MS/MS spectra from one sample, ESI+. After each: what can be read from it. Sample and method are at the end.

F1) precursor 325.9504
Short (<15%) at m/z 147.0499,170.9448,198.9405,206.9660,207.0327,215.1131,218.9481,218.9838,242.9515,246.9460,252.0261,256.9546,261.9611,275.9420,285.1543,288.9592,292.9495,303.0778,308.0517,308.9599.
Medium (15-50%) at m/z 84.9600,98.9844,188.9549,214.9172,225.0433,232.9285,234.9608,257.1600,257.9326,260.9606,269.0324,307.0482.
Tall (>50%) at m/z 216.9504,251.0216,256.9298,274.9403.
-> Likely inorganic or metal-containing ion. Eluted at 1.2 min.

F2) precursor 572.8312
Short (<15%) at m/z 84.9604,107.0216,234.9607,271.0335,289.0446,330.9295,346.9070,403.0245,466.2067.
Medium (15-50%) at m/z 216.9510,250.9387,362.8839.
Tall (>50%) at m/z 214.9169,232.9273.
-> Likely inorganic or metal-containing ion. Eluted at 1.2 min.

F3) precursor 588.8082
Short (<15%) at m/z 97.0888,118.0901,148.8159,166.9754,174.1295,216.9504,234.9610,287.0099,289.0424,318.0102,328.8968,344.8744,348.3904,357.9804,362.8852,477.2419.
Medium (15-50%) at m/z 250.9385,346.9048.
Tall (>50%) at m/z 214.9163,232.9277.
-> Likely inorganic or metal-containing ion. Eluted at 1.2 min.

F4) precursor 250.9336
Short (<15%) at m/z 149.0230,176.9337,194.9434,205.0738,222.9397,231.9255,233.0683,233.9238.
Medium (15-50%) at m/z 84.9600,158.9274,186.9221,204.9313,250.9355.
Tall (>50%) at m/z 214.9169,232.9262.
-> Likely inorganic or metal-containing ion. Eluted at 1.2 min.

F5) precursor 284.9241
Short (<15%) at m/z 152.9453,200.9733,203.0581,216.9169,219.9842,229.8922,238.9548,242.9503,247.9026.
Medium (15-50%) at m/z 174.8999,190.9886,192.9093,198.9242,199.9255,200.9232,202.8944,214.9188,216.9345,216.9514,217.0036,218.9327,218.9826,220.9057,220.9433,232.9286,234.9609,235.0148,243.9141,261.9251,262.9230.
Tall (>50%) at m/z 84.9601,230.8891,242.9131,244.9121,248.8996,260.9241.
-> Likely inorganic or metal-containing ion. Eluted at 1.2 min.

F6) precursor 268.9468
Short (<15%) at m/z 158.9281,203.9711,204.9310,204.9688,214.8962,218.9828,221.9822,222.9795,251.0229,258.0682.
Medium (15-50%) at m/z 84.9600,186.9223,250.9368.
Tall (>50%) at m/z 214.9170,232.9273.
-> Likely inorganic or metal-containing ion. Eluted at 1.2 min.

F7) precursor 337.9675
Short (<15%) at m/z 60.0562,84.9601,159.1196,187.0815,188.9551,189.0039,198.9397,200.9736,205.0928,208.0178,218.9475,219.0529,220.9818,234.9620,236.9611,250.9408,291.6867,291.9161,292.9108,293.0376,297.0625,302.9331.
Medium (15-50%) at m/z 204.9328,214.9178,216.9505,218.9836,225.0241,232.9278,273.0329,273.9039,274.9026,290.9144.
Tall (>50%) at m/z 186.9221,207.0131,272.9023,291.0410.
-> Likely inorganic or metal-containing ion. Eluted at 1.2 min.

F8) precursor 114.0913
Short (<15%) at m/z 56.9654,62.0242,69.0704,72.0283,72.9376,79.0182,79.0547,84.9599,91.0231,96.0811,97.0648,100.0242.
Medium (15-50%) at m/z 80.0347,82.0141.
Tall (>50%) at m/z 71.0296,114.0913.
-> Ion formula probably C6H12NO+. Eluted at 1.2 min.

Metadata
Listed for the study as a whole: Bacteria, Fungi
Mass spectrometer: Q Exactive Plus
Sample: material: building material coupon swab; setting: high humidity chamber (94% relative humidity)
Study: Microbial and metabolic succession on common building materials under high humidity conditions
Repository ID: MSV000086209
